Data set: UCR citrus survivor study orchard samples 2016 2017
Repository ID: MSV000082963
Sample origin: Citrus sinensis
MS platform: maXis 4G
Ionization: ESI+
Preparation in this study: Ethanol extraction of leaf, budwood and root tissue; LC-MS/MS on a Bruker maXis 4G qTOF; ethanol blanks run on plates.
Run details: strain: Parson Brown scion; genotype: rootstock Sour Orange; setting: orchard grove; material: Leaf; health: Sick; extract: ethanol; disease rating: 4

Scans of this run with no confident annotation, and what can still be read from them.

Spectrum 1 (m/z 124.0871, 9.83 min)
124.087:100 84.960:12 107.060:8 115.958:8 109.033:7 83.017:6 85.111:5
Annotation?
Ion formula C6H10N3+; adduct and structure open. A better scan would help confirm this.

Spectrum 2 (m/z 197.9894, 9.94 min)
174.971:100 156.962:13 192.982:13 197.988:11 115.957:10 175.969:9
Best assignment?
Likely inorganic or metal-containing ion. (p = 0.80)

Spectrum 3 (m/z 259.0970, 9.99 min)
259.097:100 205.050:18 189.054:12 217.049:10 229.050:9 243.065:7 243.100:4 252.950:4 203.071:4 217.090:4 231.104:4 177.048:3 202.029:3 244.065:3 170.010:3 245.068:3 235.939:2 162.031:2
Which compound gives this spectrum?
Tentatively Ptaeroxylin, CC1=CCc2c(cc3oc(C)cc(=O)c3c2O)OC1 or a related isomer (C15H14O4, [M+H]+). (p = 0.58).
Fragment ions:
189.054: C11H9O3+ loss of C4H6O
203.071: C12H11O3+ loss of C3H4O
205.050: C11H9O4+ loss of C4H6
217.049: C12H9O4+ loss of C3H6
229.050: C13H9O4+ loss of C2H6
243.065: C14H11O4+ loss of CH4
259.097: C15H15O4+ (precursor)
Structure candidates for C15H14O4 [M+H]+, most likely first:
Ptaeroxylin, CC1=CCc2c(cc3oc(C)cc(=O)c3c2O)OC1, p=43%
CC1=CCc2c(cc(O)c3c(=O)cc(C)oc23)OC1, p=4%
none of these, p=53%

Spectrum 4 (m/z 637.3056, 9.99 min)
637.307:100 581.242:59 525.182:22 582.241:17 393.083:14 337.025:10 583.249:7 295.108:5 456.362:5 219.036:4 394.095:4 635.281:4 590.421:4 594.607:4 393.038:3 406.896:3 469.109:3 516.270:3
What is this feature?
Tentative composition C23H46N6NaO13+. A better scan would help confirm this. (p = 0.76).
Fragment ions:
393.038: C10H14N2NaO13+
469.109: C11H22N6NaO13+
581.242: C19H38N6NaO13+ loss of C4H8
583.249: C19H40N6NaO13+ loss of C4H6
637.307: C23H46N6NaO13+ (precursor)

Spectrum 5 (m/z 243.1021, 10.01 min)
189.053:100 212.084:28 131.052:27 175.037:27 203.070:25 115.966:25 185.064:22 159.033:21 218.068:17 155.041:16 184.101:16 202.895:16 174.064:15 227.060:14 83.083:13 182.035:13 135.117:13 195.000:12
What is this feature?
Ion formula C15H15O3+; adduct and structure open.

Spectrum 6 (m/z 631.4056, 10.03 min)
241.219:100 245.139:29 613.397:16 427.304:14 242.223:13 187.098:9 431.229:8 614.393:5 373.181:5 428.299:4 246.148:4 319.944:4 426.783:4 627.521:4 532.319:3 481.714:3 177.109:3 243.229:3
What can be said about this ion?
Tentative composition C33H59O11+. This ion alone may not settle the call. Some main peaks are unassigned, so the spectrum may be mixed.

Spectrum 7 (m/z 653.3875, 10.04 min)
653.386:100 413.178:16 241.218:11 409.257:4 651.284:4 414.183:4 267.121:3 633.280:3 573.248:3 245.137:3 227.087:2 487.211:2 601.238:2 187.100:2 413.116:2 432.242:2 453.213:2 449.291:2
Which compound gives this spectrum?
Likely formula C33H58O11 ([M+Na]+, ion C33H58NaO11+). A better scan would help confirm this. (p = 0.85).
Fragment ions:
227.087: C9H16NaO5+
241.218: C15H29O2+
449.291: C26H41O6+
487.211: C21H36NaO11+
653.386: C33H58NaO11+ (precursor)

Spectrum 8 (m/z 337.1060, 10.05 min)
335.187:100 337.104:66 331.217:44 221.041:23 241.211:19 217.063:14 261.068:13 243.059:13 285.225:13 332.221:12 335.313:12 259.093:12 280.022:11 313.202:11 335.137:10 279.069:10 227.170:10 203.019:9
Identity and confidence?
Tentative composition C18H18NaO5+. A better scan would help confirm this. Some main peaks are unassigned, so the spectrum may be mixed.

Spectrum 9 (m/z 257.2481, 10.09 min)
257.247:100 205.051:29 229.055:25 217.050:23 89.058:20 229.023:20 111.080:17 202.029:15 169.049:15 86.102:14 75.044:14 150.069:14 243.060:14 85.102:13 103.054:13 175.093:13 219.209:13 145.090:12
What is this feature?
Tentative composition C16H33O2+. A better scan would help confirm this. Some main peaks are unassigned, so the spectrum may be mixed.

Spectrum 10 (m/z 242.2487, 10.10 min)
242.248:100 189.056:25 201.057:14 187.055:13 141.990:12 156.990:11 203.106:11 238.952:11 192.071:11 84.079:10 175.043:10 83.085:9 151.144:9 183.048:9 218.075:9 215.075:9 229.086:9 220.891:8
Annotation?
Tentative composition C15H32NO+. A better scan would help confirm this.

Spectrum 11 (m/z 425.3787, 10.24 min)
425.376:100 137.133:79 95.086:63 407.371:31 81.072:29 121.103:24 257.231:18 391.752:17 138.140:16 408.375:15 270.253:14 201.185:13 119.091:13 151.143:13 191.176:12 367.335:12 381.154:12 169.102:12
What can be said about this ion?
Tentative composition C30H49O+.

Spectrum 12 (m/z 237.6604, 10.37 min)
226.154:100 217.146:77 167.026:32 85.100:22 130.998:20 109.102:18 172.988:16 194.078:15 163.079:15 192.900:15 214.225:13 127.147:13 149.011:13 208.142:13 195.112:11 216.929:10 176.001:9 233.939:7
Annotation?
No annotation.

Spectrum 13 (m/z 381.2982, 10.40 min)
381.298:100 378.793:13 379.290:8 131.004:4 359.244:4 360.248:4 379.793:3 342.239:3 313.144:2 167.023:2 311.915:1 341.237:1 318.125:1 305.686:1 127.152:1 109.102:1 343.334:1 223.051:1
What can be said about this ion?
Ion formula C21H42NaO4+; adduct and structure open. This ion alone may not settle the call.

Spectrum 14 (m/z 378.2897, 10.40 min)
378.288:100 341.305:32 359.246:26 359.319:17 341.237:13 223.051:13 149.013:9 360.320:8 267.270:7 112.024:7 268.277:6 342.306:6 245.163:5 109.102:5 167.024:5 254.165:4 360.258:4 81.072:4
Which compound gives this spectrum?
By mass alone: 109.102 C8H13+.

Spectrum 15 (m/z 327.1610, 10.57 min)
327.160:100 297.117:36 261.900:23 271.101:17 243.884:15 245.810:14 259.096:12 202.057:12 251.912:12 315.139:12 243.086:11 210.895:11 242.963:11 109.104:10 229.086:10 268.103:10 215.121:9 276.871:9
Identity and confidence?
Tentative composition C20H23O4+. A better scan would help confirm this. Some main peaks are unassigned, so the spectrum may be mixed.

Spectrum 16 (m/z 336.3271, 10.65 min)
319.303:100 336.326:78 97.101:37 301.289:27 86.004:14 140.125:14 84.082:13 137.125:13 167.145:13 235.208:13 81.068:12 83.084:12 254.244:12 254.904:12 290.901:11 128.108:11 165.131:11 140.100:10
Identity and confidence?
Ion formula C22H42NO+; adduct and structure open. A better scan would help confirm this.

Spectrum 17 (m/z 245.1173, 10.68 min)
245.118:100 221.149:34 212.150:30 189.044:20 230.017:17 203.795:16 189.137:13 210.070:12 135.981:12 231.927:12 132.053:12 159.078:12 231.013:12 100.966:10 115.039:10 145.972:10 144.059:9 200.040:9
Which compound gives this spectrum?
Tentative composition C15H17O3+. A better scan would help confirm this. Some main peaks are unassigned, so the spectrum may be mixed.

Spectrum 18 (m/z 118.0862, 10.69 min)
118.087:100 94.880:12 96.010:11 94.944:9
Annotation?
Ion formula C5H12NO2+; adduct and structure open.

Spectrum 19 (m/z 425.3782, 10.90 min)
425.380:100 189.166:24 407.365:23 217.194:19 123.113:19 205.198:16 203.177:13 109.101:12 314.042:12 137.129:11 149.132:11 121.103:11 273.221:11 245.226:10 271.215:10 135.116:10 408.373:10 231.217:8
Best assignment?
Ion formula C30H49O+; adduct and structure open.

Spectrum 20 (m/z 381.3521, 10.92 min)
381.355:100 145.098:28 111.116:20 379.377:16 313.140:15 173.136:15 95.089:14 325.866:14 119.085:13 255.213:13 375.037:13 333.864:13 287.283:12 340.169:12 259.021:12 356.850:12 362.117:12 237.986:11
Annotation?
Tentative composition C28H45+. A better scan would help confirm this. Some main peaks are unassigned, so the spectrum may be mixed.

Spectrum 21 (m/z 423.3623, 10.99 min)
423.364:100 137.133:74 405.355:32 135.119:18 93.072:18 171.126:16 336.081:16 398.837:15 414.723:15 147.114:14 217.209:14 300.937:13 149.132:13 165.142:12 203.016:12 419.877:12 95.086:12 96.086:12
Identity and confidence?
Tentative composition C30H47O+. Some main peaks are unassigned, so the spectrum may be mixed.

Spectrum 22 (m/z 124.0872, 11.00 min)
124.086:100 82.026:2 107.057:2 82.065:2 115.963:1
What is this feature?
Likely formula C6H9N3 ([M+H]+, ion C6H10N3+).

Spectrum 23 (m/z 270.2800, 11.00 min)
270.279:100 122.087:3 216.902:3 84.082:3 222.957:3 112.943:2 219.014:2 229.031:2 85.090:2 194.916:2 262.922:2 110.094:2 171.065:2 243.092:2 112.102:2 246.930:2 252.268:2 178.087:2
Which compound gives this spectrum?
Tentative composition C17H36NO+. A better scan would help confirm this.

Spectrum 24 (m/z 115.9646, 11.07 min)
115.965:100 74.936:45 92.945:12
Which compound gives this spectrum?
Likely inorganic or metal-containing ion. A better scan would help confirm this. (p = 0.78)

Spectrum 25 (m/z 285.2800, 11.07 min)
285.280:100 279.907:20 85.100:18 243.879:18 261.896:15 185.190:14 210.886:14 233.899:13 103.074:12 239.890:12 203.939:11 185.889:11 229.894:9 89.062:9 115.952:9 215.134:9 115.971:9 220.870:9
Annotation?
Tentative composition C18H37O2+. A better scan would help confirm this.
